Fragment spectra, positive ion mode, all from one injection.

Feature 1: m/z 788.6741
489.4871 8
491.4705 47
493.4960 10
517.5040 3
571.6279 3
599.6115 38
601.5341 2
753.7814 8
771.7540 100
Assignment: Best ion formula, uncertain: C49H90NO6+. A better scan would help confirm this. Much of the strong signal is not assigned to this ion. Elutes at 25.6 min.

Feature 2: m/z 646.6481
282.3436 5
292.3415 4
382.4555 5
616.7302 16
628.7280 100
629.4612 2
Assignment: Likely inorganic or metal-containing ion. Elutes at 25.7 min.

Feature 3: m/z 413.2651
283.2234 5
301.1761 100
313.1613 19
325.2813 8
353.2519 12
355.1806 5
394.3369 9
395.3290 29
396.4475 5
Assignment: Best ion formula, uncertain: C24H38NaO4+. A better scan would help confirm this. Elutes at 25.8 min.
Peak assignments: 301.1761: C17H26NaO3+; 283.2234: C15H32NaO3+

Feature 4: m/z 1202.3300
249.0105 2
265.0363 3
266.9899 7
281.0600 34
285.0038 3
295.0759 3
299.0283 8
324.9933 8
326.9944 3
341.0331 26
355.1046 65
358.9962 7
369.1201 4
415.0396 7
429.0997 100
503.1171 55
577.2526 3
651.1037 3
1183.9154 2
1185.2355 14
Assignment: Likely siloxane background ion. A better scan would help confirm this. Elutes at 25.9 min.

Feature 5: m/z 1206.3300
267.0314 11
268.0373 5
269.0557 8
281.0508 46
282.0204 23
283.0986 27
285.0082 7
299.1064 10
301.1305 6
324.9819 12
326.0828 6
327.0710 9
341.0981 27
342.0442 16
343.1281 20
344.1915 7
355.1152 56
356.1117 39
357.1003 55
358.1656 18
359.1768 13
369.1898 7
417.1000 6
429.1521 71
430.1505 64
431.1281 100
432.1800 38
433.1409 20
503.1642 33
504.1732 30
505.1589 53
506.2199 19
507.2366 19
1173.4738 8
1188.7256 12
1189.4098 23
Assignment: Likely siloxane background ion. A better scan would help confirm this. Elutes at 25.9 min.

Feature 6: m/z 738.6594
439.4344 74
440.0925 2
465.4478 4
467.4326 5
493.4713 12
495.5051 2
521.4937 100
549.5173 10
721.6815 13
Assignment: Composition C45H88NO6+; not identified further. A better scan would help confirm this. Elutes at 26.0 min.

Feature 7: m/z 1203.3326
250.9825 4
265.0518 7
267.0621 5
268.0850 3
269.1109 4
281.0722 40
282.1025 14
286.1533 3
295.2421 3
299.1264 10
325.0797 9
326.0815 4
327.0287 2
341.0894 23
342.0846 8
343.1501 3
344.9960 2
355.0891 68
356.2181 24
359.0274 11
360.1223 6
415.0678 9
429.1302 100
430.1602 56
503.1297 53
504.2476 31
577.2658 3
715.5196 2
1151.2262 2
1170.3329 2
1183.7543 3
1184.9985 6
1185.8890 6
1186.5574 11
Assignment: Likely siloxane background ion. A better scan would help confirm this. Elutes at 26.0 min.

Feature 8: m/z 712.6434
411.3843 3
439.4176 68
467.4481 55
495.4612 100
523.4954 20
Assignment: Best ion formula, uncertain: C43H86NO6+. A better scan would help confirm this. Elutes at 26.0 min.

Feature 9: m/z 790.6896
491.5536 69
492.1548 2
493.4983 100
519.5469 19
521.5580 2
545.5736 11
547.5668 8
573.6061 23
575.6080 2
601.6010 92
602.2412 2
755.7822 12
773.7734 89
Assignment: Best ion formula, uncertain: C49H92NO6+. Elutes at 26.2 min.

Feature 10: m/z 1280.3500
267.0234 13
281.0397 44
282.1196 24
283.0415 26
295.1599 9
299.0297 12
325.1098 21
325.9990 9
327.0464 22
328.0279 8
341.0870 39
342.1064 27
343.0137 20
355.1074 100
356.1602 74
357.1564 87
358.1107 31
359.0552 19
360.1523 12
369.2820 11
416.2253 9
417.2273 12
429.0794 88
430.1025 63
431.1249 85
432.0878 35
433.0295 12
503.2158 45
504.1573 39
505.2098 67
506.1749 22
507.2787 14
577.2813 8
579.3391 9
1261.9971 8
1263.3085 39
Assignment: Likely siloxane background ion. A better scan would help confirm this. Elutes at 26.2 min.

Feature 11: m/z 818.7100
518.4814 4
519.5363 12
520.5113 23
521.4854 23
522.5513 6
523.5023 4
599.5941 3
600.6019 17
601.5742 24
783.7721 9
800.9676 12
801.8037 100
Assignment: Best ion formula, uncertain: C51H94NO6+. The selected precursor is its M+2 isotope peak. Elutes at 26.3 min.

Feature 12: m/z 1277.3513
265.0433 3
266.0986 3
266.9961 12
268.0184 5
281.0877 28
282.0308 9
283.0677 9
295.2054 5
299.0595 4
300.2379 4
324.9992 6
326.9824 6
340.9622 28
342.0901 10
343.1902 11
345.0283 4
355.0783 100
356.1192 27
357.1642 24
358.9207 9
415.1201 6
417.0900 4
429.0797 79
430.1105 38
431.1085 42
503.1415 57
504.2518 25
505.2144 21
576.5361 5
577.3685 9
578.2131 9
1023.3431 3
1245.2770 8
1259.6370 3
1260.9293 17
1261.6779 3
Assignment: Likely siloxane background ion. A better scan would help confirm this. Elutes at 26.3 min.

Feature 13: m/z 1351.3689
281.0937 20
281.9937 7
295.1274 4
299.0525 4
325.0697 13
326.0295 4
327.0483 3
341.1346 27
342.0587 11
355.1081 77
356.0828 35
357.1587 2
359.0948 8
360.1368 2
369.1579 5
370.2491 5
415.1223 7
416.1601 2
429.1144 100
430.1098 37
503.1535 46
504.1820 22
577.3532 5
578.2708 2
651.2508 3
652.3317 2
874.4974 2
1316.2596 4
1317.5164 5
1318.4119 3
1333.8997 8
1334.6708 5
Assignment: Likely siloxane background ion. A better scan would help confirm this. Elutes at 26.5 min.

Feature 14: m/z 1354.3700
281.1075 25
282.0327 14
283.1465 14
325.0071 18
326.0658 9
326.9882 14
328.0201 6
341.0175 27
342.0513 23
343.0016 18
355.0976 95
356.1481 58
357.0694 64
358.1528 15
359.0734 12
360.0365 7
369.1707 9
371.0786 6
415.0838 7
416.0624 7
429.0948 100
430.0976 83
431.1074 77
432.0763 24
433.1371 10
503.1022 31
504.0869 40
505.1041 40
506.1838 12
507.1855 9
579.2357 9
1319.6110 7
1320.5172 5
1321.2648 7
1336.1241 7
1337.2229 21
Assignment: Likely siloxane background ion. A better scan would help confirm this. Elutes at 26.5 min.

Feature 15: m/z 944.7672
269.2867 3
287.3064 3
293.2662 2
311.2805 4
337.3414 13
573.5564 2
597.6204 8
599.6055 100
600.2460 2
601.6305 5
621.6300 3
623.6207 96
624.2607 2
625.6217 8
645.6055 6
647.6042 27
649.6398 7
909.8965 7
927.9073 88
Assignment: Best ion formula, uncertain: C61H102NO6+. Elutes at 26.6 min.

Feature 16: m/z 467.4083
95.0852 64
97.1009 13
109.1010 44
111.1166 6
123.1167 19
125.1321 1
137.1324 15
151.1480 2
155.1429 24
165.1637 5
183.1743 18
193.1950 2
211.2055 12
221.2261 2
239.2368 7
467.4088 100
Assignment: Best ion formula, uncertain: C29H55O4+. Class: Glycerolipids. Elutes at 26.7 min.
Peak assignments: 467.4088: precursor; 239.2368: C16H31O+; 211.2055: C14H27O+; 183.1743: C12H23O+; 165.1637: C12H21+; 155.1429: C10H19O+; 137.1324: C10H17+; 123.1167: C9H15+; 111.1166: C8H15+; 109.1010: C8H13+; 97.1009: C7H13+; 95.0852: C7H11+

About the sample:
Mass spectrometer: LTQ Velos ETD
Run type: pooled QC
Method: LC-MS/MS lipidomics positive mode
Data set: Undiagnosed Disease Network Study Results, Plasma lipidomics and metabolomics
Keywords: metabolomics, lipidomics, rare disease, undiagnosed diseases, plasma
